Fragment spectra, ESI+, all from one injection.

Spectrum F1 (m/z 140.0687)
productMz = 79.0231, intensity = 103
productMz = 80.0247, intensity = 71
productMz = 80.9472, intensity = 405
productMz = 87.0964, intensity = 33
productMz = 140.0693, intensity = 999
Best ion formula, uncertain: C5H11NNaO2+. Another ion of the same compound would help confirm this. It comes off at 0.3 min.

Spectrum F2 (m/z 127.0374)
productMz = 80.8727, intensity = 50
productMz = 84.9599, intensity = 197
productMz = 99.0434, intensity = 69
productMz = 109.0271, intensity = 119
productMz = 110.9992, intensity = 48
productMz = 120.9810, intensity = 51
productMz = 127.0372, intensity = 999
Best ion formula, uncertain: C4H8NaO3+. This scan alone may not settle the call. It comes off at 0.4 min.

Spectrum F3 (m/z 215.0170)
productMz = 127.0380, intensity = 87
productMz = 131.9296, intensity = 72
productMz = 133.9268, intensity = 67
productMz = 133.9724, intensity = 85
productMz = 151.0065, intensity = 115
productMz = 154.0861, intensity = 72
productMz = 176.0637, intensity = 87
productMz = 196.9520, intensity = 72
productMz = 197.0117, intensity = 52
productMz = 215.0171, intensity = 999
Best ion formula, uncertain: C6H8NaO7+. This scan alone may not settle the call. It comes off at 0.4 min.

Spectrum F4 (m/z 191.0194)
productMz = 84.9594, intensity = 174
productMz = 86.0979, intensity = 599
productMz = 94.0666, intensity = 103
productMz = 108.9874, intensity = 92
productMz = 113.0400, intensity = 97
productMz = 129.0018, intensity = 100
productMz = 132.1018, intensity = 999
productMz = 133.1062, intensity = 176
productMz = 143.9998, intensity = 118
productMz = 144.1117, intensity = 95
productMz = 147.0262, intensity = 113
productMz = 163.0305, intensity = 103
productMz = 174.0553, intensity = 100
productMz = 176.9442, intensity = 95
Low-mass fragments fit 113.0400 C9H5+. It comes off at 0.5 min.

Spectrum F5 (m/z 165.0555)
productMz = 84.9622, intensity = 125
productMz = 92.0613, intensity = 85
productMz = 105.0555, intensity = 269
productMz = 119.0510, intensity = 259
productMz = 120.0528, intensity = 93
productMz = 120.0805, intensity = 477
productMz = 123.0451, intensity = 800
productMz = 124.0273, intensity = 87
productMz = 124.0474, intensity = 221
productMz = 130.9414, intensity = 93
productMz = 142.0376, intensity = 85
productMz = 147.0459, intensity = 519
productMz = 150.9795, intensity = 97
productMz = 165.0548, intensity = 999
Precursor loses H2O to 147.0459, C2H2O to 123.0451, CH2O2 to 119.0510. It comes off at 0.5 min.

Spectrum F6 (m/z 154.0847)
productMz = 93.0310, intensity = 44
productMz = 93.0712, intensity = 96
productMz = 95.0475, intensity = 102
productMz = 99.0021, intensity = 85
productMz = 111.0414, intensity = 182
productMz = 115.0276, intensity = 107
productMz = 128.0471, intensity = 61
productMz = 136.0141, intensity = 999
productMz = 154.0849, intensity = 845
Best ion formula, uncertain: C6H13NNaO2+. This scan alone may not settle the call. It comes off at 0.5 min.

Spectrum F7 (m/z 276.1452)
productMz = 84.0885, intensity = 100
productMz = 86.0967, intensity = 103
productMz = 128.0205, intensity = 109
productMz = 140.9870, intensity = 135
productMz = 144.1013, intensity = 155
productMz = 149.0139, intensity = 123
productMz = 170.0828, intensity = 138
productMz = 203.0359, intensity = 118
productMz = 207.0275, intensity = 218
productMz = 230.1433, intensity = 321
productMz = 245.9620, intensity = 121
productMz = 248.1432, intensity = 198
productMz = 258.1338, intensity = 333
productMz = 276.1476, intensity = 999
Composition C12H22NO6+; not identified further. This scan alone may not settle the call. It comes off at 0.6 min.

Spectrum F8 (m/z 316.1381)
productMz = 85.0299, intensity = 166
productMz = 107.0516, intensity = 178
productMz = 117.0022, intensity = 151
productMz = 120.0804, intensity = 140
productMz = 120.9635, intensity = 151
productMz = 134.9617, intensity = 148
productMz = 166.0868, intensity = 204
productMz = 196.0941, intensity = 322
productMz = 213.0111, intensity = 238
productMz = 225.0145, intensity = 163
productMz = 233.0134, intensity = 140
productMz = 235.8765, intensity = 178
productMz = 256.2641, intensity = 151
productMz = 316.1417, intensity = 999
Low-mass fragments fit 85.0299 C4H5O2+. It comes off at 0.7 min.

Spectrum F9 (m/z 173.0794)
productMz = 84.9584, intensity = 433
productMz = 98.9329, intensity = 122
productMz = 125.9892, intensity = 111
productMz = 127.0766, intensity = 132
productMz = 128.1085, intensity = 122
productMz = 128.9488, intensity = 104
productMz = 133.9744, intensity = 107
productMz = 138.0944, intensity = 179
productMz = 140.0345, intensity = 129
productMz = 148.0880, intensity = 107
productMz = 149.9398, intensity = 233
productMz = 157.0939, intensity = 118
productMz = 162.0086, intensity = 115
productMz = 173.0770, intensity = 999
Likely inorganic or metal-containing ion. This scan alone may not settle the call. It comes off at 0.7 min.

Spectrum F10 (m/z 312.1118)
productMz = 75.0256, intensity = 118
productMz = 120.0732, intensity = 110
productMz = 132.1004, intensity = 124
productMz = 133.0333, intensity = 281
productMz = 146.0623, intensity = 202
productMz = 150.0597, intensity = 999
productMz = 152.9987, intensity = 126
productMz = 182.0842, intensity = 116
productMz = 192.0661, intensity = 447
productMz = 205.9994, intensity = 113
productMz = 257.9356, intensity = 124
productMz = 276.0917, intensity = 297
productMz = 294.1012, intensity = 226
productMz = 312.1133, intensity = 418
Best ion formula, uncertain: C11H22NO7S+. It comes off at 0.7 min.
Ranked candidates for C11H21NO7S [M+H]+: CSCCC(NC1(CO)OC(CO)C(O)C1O)C(=O)O, p=19%; something else, p=81%
Peak formulas, by exact mass: 312.1133: C11H22NO7S+ (precursor); 294.1012: C11H20NO6S+ (loss of H2O); 276.0917: C11H18NO5S+ (loss of 2 H2O); 192.0661: C10H10NO3+; 182.0842: C6H16NO3S+; 150.0597: C5H12NO2S+; 133.0333: C5H9O2S+; 75.0256: C3H7S+

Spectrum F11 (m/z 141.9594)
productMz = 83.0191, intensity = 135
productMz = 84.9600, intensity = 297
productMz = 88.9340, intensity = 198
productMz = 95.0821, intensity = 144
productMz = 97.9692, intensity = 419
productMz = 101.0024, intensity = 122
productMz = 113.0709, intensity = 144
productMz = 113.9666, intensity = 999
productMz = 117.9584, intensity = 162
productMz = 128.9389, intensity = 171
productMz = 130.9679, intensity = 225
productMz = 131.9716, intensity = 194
Likely inorganic or metal-containing ion. It comes off at 0.7 min.

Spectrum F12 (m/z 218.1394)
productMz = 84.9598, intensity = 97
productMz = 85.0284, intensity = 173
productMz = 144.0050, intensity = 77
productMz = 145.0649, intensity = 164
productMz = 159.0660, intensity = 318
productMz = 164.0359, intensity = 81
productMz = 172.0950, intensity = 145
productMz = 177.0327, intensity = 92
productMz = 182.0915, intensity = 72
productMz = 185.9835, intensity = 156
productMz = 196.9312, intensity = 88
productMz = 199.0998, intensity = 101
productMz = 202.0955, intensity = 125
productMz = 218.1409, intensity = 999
Best ion formula, uncertain: C10H20NO4+. It comes off at 0.8 min.

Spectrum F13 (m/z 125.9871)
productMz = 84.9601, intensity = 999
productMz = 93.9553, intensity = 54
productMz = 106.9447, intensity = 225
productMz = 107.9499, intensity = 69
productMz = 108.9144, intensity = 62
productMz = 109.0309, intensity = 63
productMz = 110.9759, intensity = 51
Likely inorganic or metal-containing ion. It comes off at 0.8 min.

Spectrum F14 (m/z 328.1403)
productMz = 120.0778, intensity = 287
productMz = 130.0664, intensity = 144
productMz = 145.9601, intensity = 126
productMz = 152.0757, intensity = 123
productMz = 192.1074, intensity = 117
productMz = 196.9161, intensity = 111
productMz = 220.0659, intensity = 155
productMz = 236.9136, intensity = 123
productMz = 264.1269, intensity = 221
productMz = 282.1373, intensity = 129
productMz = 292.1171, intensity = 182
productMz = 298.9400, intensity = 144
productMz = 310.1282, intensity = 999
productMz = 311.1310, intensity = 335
C15H22NO7+; most likely C15H21NO7 as [M+H]+. No structure assigned. It comes off at 0.8 min.

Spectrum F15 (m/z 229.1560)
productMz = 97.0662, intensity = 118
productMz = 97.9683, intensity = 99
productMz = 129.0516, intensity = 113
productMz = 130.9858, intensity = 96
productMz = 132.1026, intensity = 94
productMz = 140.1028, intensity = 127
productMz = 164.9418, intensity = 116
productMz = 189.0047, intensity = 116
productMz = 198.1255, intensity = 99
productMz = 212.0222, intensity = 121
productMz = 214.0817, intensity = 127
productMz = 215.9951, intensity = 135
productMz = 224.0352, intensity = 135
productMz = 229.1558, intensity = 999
Best ion formula, uncertain: C11H21N2O3+. This scan alone may not settle the call. It comes off at 0.9 min.

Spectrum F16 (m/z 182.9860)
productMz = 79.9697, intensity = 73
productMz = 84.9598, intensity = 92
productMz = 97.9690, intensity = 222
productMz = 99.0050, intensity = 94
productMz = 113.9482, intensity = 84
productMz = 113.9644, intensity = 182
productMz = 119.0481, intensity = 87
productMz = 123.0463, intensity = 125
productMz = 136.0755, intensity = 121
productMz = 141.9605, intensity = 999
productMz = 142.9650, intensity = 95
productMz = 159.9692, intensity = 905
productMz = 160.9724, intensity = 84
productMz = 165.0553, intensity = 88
Likely inorganic or metal-containing ion. This scan alone may not settle the call. It comes off at 1.0 min.

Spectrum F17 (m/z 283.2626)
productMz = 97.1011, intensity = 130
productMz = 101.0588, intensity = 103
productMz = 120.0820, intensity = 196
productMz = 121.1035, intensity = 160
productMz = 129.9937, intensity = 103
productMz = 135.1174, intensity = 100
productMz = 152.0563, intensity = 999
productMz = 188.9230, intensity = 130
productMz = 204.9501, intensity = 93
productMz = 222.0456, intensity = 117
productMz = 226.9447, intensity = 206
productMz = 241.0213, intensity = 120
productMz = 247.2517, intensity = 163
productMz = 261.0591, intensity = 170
Low-mass fragments fit 97.1011 C7H13+. It comes off at 1.0 min.

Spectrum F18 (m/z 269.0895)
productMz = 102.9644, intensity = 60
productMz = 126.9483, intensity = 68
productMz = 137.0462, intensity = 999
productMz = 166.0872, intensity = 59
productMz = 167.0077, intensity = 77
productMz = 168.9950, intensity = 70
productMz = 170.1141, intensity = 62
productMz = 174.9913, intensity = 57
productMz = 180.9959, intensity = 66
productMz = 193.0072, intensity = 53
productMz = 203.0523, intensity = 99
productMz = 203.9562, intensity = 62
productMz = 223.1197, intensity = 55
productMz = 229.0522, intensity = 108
Best ion formula, uncertain: C10H13N4O5+. It comes off at 1.0 min.
Ranked candidates for C10H12N4O5 [M+H]+: Allopurinol riboside, OCC1OC(n2ncc3c(O)ncnc32)C(O)C1O, p=10%; Inosine, O=c1nc[nH]c2c1ncn2C1OC(CO)C(O)C1O, p=4%; something else, p=86%
Peak formulas, by exact mass: 166.0872: C9H12NO2+; 137.0462: C5H5N4O+

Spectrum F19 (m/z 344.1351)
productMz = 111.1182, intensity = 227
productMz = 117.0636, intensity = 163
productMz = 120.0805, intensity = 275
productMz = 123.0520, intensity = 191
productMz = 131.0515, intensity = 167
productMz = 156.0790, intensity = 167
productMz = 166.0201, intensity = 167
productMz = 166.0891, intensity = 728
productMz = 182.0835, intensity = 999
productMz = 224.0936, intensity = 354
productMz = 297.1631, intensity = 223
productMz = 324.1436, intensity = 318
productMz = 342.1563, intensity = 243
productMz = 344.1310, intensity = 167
Best ion formula, uncertain: C15H22NO8+. Some main peaks are unassigned, so the spectrum may be mixed. It comes off at 1.0 min.

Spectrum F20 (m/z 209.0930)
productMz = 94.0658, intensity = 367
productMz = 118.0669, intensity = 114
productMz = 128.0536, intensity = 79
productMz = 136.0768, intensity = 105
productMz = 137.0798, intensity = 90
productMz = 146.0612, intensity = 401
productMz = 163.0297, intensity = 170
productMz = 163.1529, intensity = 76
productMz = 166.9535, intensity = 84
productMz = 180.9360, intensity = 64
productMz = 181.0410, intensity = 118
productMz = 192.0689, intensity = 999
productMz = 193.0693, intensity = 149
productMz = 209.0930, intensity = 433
C10H13N2O3+; most likely C10H12N2O3 as [M+H]+. No structure assigned. It comes off at 1.0 min.

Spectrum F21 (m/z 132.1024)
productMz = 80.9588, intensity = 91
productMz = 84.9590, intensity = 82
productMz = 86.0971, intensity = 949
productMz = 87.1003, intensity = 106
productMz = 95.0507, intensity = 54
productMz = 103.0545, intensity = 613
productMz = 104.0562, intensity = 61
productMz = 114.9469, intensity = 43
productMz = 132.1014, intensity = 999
[M+H]+ of C6H13NO2; a weak lead is Leucine, CC(C)CC(N)C(=O)O or something close to it. It comes off at 1.1 min.
Ranked candidates for C6H13NO2 [M+H]+: Leucine, CC(C)CC(N)C(=O)O, p=59%; Isoleucine, CCC(C)C(N)C(=O)O, p=5%; something else, p=36%
Peak formulas, by exact mass: 132.1014: C6H14NO2+ (precursor); 86.0971: C5H12N+ (loss of CH2O2)

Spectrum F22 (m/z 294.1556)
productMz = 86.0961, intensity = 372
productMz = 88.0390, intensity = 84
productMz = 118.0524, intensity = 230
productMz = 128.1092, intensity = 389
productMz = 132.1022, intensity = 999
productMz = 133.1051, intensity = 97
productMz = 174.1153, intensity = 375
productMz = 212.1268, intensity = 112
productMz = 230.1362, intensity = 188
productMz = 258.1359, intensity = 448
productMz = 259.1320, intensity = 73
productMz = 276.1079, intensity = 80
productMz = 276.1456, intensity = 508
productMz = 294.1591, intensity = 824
Precursor loses H2O to 276.1456, 2 H2O to 258.1359, C6H10O5 to 132.1022. Formula candidates: C12H24NO7+ (54% of fragment height). The first would be C12H23NO7 as [M+H]+. Under C12H24NO7+: peaks explained: 276.1456 C12H22NO6+, 258.1359 C12H20NO5+, 132.1022 C6H14NO2+, 88.0390 C3H6NO2+, 86.0961 C5H12N+. It comes off at 1.1 min.

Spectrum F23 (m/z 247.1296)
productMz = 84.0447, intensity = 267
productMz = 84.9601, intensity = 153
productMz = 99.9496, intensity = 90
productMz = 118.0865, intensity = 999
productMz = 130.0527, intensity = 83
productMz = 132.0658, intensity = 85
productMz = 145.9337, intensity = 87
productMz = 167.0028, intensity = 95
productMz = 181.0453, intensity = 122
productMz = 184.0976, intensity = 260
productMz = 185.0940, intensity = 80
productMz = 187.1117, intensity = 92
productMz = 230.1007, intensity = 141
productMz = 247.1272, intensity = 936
Precursor loses C5H7NO3 to 118.0865. Formula candidates: C10H19N2O5+ (44% of fragment height). The first would be C10H18N2O5 as [M+H]+. Under C10H19N2O5+: fragment formulas: 185.0940 C8H13N2O3+, 184.0976 C9H14NO3+, 132.0658 C5H10NO3+, 118.0865 C5H12NO2+, 84.0447 C4H6NO+. It comes off at 1.1 min.

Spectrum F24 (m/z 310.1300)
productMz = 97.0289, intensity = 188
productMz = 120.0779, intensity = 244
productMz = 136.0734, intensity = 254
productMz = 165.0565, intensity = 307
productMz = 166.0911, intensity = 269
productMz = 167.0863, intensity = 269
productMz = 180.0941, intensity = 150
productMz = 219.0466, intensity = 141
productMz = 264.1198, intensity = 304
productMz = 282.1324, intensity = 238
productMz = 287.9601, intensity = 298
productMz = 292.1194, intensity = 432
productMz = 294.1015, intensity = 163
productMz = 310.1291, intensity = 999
Best ion formula, uncertain: C15H20NO6+. It comes off at 1.3 min.

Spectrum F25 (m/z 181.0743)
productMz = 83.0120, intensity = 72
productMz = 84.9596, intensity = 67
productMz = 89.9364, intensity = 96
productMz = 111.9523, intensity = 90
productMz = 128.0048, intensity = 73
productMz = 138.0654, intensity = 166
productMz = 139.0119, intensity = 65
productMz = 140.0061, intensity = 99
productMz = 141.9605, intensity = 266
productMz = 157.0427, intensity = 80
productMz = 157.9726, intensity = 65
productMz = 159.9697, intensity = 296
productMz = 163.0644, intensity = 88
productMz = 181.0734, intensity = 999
Likely inorganic or metal-containing ion. This scan alone may not settle the call. It comes off at 1.3 min.

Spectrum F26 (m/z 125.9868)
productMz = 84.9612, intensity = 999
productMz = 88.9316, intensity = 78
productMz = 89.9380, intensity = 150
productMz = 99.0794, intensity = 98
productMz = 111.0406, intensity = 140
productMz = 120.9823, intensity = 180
Likely calcium adduct ion: CaC3H4NO2+. This scan alone may not settle the call. It comes off at 1.3 min.

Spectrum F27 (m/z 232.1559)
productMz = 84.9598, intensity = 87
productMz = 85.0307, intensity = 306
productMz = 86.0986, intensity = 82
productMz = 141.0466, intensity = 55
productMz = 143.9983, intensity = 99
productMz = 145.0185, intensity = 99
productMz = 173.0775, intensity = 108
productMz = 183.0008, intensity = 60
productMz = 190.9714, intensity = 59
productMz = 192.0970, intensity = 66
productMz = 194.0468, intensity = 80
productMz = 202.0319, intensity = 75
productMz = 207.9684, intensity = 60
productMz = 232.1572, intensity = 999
Composition C11H22NO4+; not identified further. This scan alone may not settle the call. It comes off at 1.3 min.

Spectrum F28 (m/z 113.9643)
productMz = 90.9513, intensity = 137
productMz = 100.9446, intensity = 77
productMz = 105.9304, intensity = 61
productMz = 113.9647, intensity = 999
Likely iron adduct ion: FeC2H4NO+. This scan alone may not settle the call. It comes off at 1.3 min.

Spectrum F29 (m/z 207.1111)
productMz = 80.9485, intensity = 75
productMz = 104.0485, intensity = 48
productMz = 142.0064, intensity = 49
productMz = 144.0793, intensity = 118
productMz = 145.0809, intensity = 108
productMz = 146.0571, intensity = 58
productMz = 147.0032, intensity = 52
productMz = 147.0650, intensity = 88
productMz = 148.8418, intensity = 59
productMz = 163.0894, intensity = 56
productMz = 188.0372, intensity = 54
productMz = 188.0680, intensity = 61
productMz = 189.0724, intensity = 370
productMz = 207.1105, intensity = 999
Best ion formula, uncertain: C9H16N2NaO2+. Another ion of the same compound would help confirm this. It comes off at 1.4 min.

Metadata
Organism: Homo sapiens
Mass spectrometer: maXis 4G
Preparation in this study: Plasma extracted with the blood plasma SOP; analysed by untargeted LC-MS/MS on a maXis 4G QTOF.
Material: blood plasma
Clinical group: liver cirrhosis
Study: Nobel twin study blood plasma
MassIVE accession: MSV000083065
